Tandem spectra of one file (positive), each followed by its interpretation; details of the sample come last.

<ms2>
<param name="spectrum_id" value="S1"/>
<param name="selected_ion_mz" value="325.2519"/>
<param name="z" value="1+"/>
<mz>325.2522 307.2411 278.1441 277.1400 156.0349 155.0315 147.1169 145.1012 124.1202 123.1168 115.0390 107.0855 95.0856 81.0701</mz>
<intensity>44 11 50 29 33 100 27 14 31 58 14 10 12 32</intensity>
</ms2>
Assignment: Neutral losses: H2O to 307.2411. By mass alone: 147.1169 C11H15+, 145.1012 C11H13+, 123.1168 C9H15+, 115.0390 C5H7O3+, 107.0855 C8H11+, 95.0856 C7H11+, 81.0701 C6H9+. Formula: undetermined. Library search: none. Elutes at 5.5 min.

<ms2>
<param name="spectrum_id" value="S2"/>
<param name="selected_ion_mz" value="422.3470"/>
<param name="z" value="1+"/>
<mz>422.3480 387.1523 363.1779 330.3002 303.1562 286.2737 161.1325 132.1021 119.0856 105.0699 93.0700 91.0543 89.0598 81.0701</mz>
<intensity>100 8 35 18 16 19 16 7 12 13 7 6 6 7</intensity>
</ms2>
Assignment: The ion is C22H48NO6+. This scan alone may not settle the call. Elutes at 5.5 min.
Assigned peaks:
- 422.3480: precursor
- 330.3002: C19H40NO3+ (loss of C3H8O3)
- 286.2737: C17H36NO2+
- 161.1325: C12H17+
- 132.1021: C6H14NO2+
- 119.0856: C9H11+
- 105.0699: C8H9+
- 93.0700: C7H9+
- 91.0543: C7H7+
- 81.0701: C6H9+
Structure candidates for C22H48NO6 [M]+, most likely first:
- CCCCCCCCCCCC[N+](CCOCCO)(CC(O)CO)CC(O)CO (in silico), p=0.13
- other, p=0.87

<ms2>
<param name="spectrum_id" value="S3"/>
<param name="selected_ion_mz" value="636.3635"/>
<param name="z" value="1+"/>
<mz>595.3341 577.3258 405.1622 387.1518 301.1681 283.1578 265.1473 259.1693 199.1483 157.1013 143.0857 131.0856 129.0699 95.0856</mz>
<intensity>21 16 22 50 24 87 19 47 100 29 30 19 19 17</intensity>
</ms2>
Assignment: By mass alone: 157.1013 C12H13+, 143.0857 C11H11+, 131.0856 C10H11+, 129.0699 C10H9+, 95.0856 C7H11+. Formula: undetermined. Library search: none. Elutes at 5.7 min.

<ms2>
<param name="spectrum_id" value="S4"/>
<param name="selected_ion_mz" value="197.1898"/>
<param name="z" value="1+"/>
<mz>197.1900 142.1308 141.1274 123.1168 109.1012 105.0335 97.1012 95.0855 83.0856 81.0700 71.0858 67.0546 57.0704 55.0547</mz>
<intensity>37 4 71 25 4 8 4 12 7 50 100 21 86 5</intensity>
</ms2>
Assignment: Ion C13H25O+, likely [M+H]+ of C13H24O; structure open. Elutes at 5.7 min.
Assigned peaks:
- 197.1900: precursor
- 141.1274: C9H17O+ (loss of C4H8)
- 123.1168: C9H15+ (loss of C4H10O)
- 109.1012: C8H13+ (loss of C5H12O)
- 95.0855: C7H11+
- 83.0856: C6H11+
- 81.0700: C6H9+
- 71.0858: C5H11+
- 67.0546: C5H7+
- 57.0704: C4H9+
- 55.0547: C4H7+

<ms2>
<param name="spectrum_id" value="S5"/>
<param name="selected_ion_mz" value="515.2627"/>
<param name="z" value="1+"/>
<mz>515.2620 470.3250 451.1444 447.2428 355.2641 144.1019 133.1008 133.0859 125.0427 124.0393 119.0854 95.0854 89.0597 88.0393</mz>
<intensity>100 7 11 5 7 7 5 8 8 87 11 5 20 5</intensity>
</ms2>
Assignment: By mass alone: 124.0393 C6H6NO2+, 119.0854 C9H11+, 95.0854 C7H11+, 89.0597 C4H9O2+, 88.0393 C3H6NO2+. Formula: undetermined. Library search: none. Elutes at 5.7 min.

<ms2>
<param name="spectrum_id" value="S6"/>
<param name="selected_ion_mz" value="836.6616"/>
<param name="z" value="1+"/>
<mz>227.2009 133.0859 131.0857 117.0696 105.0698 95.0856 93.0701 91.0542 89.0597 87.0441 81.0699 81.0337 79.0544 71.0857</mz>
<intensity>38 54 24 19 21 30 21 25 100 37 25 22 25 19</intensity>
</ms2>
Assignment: By mass alone: 131.0857 C10H11+, 117.0696 C9H9+, 105.0698 C8H9+, 95.0856 C7H11+, 93.0701 C7H9+, 91.0542 C7H7+, 89.0597 C4H9O2+, 87.0441 C4H7O2+, 81.0699 C6H9+, 81.0337 C5H5O+, 79.0544 C6H7+, 71.0857 C5H11+. Formula: undetermined. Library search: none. Elutes at 6.0 min.

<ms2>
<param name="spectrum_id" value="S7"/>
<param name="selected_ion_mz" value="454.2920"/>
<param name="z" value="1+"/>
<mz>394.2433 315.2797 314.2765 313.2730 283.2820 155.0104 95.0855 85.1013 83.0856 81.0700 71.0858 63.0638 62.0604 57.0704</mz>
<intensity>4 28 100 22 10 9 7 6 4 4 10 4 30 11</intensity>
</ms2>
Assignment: The ion is C21H45NO7P+. Elutes at 6.2 min.

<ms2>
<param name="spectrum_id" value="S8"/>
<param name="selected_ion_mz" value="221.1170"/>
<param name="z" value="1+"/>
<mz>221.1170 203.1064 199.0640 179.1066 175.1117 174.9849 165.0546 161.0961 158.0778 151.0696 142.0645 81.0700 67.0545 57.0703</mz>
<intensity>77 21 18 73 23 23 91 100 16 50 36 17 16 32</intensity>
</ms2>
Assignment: Ion C13H17O3+, likely [M+H]+ of C13H16O3; structure open. Elutes at 6.3 min.
Assigned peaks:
- 221.1170: precursor
- 203.1064: C13H15O2+ (loss of H2O)
- 179.1066: C11H15O2+ (loss of C2H2O)
- 175.1117: C12H15O+ (loss of CH2O2)
- 165.0546: C9H9O3+ (loss of C4H8)
- 161.0961: C11H13O+ (loss of C2H4O2)
- 81.0700: C6H9+
- 67.0545: C5H7+
- 57.0703: C4H9+

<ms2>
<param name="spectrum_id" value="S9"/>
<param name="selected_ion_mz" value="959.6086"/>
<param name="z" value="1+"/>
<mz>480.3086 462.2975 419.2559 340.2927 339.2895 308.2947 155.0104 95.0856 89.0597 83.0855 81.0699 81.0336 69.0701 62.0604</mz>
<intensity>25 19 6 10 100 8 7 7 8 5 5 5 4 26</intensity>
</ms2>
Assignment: Ion formula probably C46H93N2O14P2+. Elutes at 6.3 min.
Assigned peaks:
- 462.2975: C23H45NO6P+
- 339.2895: C21H39O3+
- 308.2947: C20H38NO+
- 155.0104: C3H8O5P+
- 95.0856: C7H11+
- 89.0597: C4H9O2+
- 83.0855: C6H11+
- 81.0699: C6H9+
- 81.0336: C5H5O+
- 69.0701: C5H9+
- 62.0604: C2H8NO+

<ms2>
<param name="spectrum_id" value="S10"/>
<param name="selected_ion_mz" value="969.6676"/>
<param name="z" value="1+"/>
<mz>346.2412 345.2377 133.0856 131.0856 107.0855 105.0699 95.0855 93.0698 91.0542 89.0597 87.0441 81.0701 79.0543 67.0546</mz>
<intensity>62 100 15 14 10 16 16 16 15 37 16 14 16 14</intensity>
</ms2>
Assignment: The ion is C48H98NaO17+. Class: Organooxygen compounds. This ion alone may not settle the call. Elutes at 6.8 min.
Assigned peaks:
- 131.0856: C10H11+
- 107.0855: C8H11+
- 105.0699: C8H9+
- 95.0855: C7H11+
- 93.0698: C7H9+
- 91.0542: C7H7+
- 89.0597: C4H9O2+
- 87.0441: C4H7O2+
- 81.0701: C6H9+
- 79.0543: C6H7+
- 67.0546: C5H7+

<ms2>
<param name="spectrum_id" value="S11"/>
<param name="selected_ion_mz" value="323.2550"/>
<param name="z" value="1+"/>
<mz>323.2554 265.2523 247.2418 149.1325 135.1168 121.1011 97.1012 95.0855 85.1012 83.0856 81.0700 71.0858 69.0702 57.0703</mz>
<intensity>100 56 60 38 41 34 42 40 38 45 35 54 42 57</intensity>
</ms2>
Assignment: Ion formula probably C18H36NaO3+. Elutes at 6.9 min.
Assigned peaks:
- 323.2554: precursor
- 265.2523: C18H33O+ (loss of H3NaO2)
- 247.2418: C18H31+ (loss of H5NaO3)
- 149.1325: C11H17+
- 135.1168: C10H15+
- 121.1011: C9H13+
- 97.1012: C7H13+
- 95.0855: C7H11+
- 85.1012: C6H13+
- 83.0856: C6H11+
- 81.0700: C6H9+
- 71.0858: C5H11+
- 69.0702: C5H9+
- 57.0703: C4H9+

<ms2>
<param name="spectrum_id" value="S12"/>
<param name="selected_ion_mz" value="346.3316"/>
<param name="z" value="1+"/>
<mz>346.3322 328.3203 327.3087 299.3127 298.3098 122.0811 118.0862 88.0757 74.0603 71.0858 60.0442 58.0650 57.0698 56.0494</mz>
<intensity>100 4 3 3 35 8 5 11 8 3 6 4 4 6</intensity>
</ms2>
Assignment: [M+H]+ of C20H43NO3; a weak lead is N,N-bis(2-hydroxyethyl)hexadecan-1-amine oxide, CCCCCCCCCCCCCCCC[N+]([O-])(CCO)CCO or something close to it. Elutes at 6.9 min.
Assigned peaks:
- 346.3322: precursor
- 328.3203: C20H42NO2+ (loss of H2O)
- 298.3098: C19H40NO+ (loss of CH4O2)
- 122.0811: C4H12NO3+
- 118.0862: C5H12NO2+
- 88.0757: C4H10NO+
- 74.0603: C3H8NO+
- 71.0858: C5H11+
- 60.0442: C2H6NO+
- 58.0650: C3H8N+
- 57.0698: C4H9+
- 56.0494: C3H6N+
Structure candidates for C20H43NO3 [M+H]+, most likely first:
- N,N-bis(2-hydroxyethyl)hexadecan-1-amine oxide, CCCCCCCCCCCCCCCC[N+]([O-])(CCO)CCO, p=0.60
- other, p=0.40

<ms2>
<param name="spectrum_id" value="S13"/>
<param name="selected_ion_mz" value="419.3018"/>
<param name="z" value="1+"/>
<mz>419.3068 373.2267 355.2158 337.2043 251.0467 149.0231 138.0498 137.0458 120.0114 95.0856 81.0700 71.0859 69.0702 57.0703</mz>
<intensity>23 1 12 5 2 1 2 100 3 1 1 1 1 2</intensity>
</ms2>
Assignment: Candidate ion formulas, none certain: C23H39N4O3+, score 0.15. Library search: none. Elutes at 7.0 min.

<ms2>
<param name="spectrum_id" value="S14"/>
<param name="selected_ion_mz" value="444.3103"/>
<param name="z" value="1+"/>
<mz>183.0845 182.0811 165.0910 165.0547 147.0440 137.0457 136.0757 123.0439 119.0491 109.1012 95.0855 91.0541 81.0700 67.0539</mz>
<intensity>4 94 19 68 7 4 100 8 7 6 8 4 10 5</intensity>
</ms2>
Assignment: Tentatively the lipid FA 18:2 amide of tyrosine (C27H41NO4, [M+H]+). Elutes at 7.0 min.
Assigned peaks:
- 182.0811: C9H12NO3+
- 165.0910: C10H13O2+
- 165.0547: C9H9O3+
- 147.0440: C9H7O2+
- 136.0757: C8H10NO+
- 123.0439: C7H7O2+
- 119.0491: C8H7O+
- 109.1012: C8H13+
- 95.0855: C7H11+
- 81.0700: C6H9+
- 67.0539: C5H7+

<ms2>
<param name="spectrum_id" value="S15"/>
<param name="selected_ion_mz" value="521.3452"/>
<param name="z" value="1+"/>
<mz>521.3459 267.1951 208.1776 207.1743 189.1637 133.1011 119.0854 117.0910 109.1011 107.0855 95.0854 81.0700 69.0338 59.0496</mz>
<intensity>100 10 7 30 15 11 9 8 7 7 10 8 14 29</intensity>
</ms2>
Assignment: By mass alone: 119.0854 C9H11+, 109.1011 C8H13+, 107.0855 C8H11+, 95.0854 C7H11+, 81.0700 C6H9+, 69.0338 C4H5O+, 59.0496 C3H7O+. Candidate ion formulas, none certain: C30H49O7+, score 0.46. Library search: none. Elutes at 7.0 min.

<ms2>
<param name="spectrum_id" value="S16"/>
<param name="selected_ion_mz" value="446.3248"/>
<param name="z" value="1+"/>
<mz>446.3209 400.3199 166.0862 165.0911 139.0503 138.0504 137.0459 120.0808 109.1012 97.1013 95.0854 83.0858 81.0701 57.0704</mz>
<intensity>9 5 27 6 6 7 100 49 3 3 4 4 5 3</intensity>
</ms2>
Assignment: The ion is C27H44NO4+. Elutes at 7.1 min.

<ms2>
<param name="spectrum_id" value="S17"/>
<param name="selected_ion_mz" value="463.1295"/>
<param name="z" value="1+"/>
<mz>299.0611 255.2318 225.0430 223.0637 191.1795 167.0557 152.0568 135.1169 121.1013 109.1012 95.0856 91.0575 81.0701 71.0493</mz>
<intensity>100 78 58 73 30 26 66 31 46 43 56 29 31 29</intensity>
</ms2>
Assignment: Ion formula probably C23H22F3N2O3S+. Elutes at 7.4 min.
Assigned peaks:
- 135.1169: C10H15+
- 121.1013: C9H13+
- 109.1012: C8H13+
- 95.0856: C7H11+
- 91.0575: C4H11S+
- 81.0701: C6H9+
- 71.0493: C4H7O+

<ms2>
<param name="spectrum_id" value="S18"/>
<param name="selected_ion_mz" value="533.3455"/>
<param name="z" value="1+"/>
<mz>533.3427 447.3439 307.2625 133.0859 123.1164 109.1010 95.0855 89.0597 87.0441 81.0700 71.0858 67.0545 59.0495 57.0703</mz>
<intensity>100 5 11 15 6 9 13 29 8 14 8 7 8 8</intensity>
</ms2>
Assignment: Ion formula probably C29H50NaO7+. This ion alone may not settle the call. Elutes at 7.4 min.
Assigned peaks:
- 533.3427: precursor
- 447.3439: C26H48NaO4+ (loss of C3H2O3)
- 307.2625: C20H35O2+
- 123.1164: C9H15+
- 109.1010: C8H13+
- 95.0855: C7H11+
- 87.0441: C4H7O2+
- 81.0700: C6H9+
- 71.0858: C5H11+
- 67.0545: C5H7+
- 59.0495: C3H7O+
- 57.0703: C4H9+

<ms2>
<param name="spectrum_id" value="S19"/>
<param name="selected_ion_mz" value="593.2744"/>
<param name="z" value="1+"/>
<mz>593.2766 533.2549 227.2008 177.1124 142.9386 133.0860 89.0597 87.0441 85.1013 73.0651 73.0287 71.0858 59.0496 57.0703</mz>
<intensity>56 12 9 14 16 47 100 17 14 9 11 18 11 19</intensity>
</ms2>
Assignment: Neutral losses: C2H4O2 to 533.2549. Candidate ion formulas, none certain: C34H41O9+, score 0.63. Under C34H41O9+: assigned ions: 533.2549 C32H37O7+, 227.2008 C14H27O2+, 87.0441 C4H7O2+, 85.1013 C6H13+, 73.0651 C4H9O+, 73.0287 C3H5O2+, 71.0858 C5H11+, 59.0496 C3H7O+, 57.0703 C4H9+. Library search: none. Elutes at 8.0 min.

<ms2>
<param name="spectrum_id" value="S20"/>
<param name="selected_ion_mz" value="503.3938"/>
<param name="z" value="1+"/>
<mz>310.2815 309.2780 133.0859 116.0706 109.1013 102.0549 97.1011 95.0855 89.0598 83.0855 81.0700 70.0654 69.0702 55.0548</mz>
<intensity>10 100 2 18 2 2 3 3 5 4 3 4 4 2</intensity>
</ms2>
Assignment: Ion C28H55O7+, likely [M+H]+ of C28H54O7; structure open. Elutes at 8.2 min.
Assigned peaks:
- 309.2780: C20H37O2+
- 69.0702: C5H9+

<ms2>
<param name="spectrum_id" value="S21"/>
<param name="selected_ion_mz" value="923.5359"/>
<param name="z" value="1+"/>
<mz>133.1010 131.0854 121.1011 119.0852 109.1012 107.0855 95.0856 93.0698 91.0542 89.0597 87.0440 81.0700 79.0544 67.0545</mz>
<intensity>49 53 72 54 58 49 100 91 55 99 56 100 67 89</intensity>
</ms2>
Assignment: By mass alone: 131.0854 C10H11+, 121.1011 C9H13+, 119.0852 C9H11+, 109.1012 C8H13+, 107.0855 C8H11+, 95.0856 C7H11+, 93.0698 C7H9+, 91.0542 C7H7+, 89.0597 C4H9O2+, 87.0440 C4H7O2+, 81.0700 C6H9+, 79.0544 C6H7+, 67.0545 C5H7+. Formula: undetermined. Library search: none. Elutes at 8.3 min.

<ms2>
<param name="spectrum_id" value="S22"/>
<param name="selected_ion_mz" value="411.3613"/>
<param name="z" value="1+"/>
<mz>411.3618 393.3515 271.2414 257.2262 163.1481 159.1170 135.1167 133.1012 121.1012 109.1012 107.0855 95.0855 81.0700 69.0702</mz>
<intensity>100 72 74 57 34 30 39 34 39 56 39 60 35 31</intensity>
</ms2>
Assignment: Neutral losses: H2O to 393.3515. By mass alone: 163.1481 C12H19+, 159.1170 C12H15+, 135.1167 C10H15+, 121.1012 C9H13+, 109.1012 C8H13+, 107.0855 C8H11+, 95.0855 C7H11+, 81.0700 C6H9+, 69.0702 C5H9+. Formula: undetermined. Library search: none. Elutes at 8.4 min.

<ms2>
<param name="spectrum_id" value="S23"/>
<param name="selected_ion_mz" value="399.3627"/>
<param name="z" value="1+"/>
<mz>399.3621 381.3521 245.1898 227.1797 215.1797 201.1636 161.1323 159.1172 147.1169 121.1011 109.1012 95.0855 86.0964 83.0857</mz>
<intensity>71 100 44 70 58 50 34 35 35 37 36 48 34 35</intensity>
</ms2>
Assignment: Neutral losses: H2O to 381.3521. By mass alone: 161.1323 C12H17+, 159.1172 C12H15+, 147.1169 C11H15+, 121.1011 C9H13+, 109.1012 C8H13+, 95.0855 C7H11+, 86.0964 C5H12N+, 83.0857 C6H11+. Formula: undetermined. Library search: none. Elutes at 8.6 min.

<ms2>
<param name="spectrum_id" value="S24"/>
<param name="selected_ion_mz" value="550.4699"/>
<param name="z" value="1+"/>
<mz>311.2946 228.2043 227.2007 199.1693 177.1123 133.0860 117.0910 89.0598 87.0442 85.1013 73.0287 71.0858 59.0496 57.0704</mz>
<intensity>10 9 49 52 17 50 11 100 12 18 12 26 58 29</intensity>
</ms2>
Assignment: By mass alone: 89.0598 C4H9O2+, 87.0442 C4H7O2+, 85.1013 C6H13+, 73.0287 C3H5O2+, 71.0858 C5H11+, 59.0496 C3H7O+, 57.0704 C4H9+. Candidate ion formulas, none certain: C30H64NO7+, score 0.15. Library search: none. Elutes at 8.7 min.

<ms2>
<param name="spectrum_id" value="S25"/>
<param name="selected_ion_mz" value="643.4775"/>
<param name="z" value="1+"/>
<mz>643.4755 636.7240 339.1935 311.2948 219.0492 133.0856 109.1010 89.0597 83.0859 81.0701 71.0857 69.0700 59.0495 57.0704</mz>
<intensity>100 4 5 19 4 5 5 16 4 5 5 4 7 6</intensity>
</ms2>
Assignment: By mass alone: 109.1010 C8H13+, 89.0597 C4H9O2+, 83.0859 C6H11+, 81.0701 C6H9+, 71.0857 C5H11+, 69.0700 C5H9+, 59.0495 C3H7O+, 57.0704 C4H9+. Formula: undetermined. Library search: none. Elutes at 8.8 min.

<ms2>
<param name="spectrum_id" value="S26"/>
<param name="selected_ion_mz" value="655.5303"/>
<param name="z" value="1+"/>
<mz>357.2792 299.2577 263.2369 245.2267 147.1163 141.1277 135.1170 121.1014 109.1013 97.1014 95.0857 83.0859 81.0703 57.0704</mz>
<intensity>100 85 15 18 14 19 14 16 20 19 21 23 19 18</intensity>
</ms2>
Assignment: Ion formula probably C42H71O5+. This ion alone may not settle the call. Elutes at 9.2 min.
Assigned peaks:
- 357.2792: C24H37O2+
- 299.2577: C18H35O3+
- 263.2369: C18H31O+
- 245.2267: C18H29+
- 147.1163: C11H15+
- 141.1277: C9H17O+
- 135.1170: C10H15+
- 121.1014: C9H13+
- 109.1013: C8H13+
- 97.1014: C7H13+
- 95.0857: C7H11+
- 83.0859: C6H11+
- 81.0703: C6H9+
- 57.0704: C4H9+

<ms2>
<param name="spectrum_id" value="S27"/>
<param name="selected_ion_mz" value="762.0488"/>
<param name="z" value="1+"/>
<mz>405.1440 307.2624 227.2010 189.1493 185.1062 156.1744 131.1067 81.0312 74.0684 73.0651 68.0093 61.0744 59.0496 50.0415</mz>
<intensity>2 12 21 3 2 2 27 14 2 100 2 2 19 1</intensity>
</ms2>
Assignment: By mass alone: 131.1067 C7H15O2+, 73.0651 C4H9O+, 59.0496 C3H7O+. Formula: undetermined. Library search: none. Elutes at 9.3 min.

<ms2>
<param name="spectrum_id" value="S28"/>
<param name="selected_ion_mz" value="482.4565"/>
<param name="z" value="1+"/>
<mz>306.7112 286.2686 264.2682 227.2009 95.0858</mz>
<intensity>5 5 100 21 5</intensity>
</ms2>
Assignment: Ion formula probably C30H60NO3+. This ion alone may not settle the call. Elutes at 9.3 min.
Assigned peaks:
- 264.2682: C18H34N+
- 227.2009: C14H27O2+
- 95.0858: C7H11+

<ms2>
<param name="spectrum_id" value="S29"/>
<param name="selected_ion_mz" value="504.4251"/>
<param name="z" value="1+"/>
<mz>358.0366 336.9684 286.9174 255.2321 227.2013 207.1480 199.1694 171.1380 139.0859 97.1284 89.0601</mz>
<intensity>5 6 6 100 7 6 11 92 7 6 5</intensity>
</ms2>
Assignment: Ion formula probably C28H58NO6+. Elutes at 9.3 min.
Assigned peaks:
- 255.2321: C16H31O2+
- 227.2013: C14H27O2+
- 199.1694: C12H23O2+
- 171.1380: C10H19O2+

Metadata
Sample origin: Homo sapiens
Acquired on: Q Exactive
Study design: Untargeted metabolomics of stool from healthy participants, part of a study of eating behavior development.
Sample metadata: method: C18 RP-UHPLC, Q Exactive, positive mode; clinical group: healthy; material: stool; extract: ethanol-water (9:1)
Project: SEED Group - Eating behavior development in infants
Tags: Metabolomics
